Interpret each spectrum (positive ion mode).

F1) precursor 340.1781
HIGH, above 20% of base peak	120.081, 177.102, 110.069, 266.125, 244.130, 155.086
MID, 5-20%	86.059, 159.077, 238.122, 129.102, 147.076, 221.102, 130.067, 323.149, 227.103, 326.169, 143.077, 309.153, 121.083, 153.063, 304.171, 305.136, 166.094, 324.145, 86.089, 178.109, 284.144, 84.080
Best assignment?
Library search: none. Formula: undetermined. Fragments with one fitting formula: 155.086 C12H11+, 120.081 C8H10N+, 86.059 C4H8NO+, 84.080 C5H10N+. Elutes at 53 s.

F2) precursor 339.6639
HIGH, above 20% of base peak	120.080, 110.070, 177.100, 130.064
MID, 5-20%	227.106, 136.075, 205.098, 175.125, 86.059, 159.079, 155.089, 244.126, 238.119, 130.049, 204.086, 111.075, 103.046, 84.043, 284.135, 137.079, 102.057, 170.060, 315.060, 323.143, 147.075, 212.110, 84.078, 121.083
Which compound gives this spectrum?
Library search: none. Formula: undetermined. Fragments with one fitting formula: 130.064 C9H8N+, 130.049 C5H8NO3+, 86.059 C4H8NO+. Elutes at 54 s.

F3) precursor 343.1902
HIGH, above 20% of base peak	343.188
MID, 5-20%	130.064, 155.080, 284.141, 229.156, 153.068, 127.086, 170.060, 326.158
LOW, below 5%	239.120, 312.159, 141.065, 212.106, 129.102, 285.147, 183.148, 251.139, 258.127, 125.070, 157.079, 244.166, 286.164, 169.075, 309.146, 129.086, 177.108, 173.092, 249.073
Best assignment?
Best ion formula, uncertain: C17H23N6O2+. A better scan would help confirm this. Elutes at 56 s.
Candidates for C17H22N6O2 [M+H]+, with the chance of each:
NC(N)=NCCCC1NC(=O)C(Cc2c[nH]c3ccccc23)NC1=O: 0.25
other: 0.75
Annotated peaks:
343.188: precursor
326.158: C17H20N5O2+ (NH3 lost)
309.146: C16H17N6O+ (CH6O lost)
286.164: C15H20N5O+ (C2H3NO lost)
284.141: C16H18N3O2+ (CH5N3 lost)
251.139: C16H17N3+•
244.166: C14H20N4+•
229.156: C14H19N3+•
212.106: C14H14NO+
183.148: C10H19N2O+
170.060: C11H8NO+
169.075: C11H9N2+
141.065: C6H9N2O2+
130.064: C9H8N+
129.102: C6H13N2O+
127.086: C6H11N2O+

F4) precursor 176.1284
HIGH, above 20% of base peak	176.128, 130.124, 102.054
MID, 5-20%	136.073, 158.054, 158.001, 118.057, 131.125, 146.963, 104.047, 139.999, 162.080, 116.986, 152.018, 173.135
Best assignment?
Ion C8H18NO3+, likely [M+H]+ of C8H17NO3; structure open. Elutes at 56 s.

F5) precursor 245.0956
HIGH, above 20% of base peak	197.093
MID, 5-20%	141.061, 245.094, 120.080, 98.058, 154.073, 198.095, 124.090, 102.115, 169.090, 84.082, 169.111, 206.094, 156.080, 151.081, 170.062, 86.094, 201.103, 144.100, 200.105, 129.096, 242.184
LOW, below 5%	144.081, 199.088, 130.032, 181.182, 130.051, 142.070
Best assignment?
Best ion formula, uncertain: C10H17N2O3S+. Elutes at 56 s.
Annotated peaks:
245.094: precursor
197.093: C9H13N2O3+ (CH4S lost)
170.062: C8H12NOS+ (C2H5NO2 lost)
154.073: C7H10N2O2+•
144.081: C10H10N+
130.032: C5H8NOS+
120.080: C8H10N+

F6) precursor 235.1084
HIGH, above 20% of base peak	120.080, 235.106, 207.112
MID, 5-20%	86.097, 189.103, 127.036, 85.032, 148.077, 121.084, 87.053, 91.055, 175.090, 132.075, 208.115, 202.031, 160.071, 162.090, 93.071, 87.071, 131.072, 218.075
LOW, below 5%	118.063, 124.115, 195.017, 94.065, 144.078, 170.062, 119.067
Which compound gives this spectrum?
[M+H]+ of C12H14N2O3; a weak lead is CYCLO(-PHE-SER), O=C1NC(Cc2ccccc2)C(=O)NC1CO or something close to it. Class: Carboxylic acids and derivatives. Elutes at 60 s.
Candidates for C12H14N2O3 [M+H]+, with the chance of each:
CYCLO(-PHE-SER), O=C1NC(Cc2ccccc2)C(=O)NC1CO: 0.68
other: 0.32
Annotated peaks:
235.106: precursor
207.112: C11H15N2O2+ (CO lost)
189.103: C11H13N2O+ (CH2O2 lost)
162.090: C10H12NO+ (C2H3NO2 lost)
120.080: C8H10N+
94.065: C6H8N+
91.055: C7H7+

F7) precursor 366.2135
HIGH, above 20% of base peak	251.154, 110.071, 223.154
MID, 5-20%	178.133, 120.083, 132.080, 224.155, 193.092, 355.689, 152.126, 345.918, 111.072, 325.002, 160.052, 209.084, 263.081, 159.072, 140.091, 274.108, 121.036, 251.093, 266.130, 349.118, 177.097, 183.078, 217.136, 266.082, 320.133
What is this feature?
Best ion formula, uncertain: C17H28N5O4+. Elutes at 61 s.

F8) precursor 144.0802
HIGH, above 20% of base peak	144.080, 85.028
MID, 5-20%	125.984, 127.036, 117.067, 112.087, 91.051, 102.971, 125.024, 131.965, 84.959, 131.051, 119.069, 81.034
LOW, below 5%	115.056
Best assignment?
Best ion formula, uncertain: C10H10N+. A better scan would help confirm this. Elutes at 62 s.

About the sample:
Species named by the depositors: Homo sapiens
MS platform: maXis
Extract: SPE, 100% methanol elution
Method: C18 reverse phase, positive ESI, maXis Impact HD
Material: culture supernatant
Setting: anaerobic
Strain: Bacteroides fragilis CL03T12C07
Medium: reinforced clostridial medium
Project: HMP cultures full set
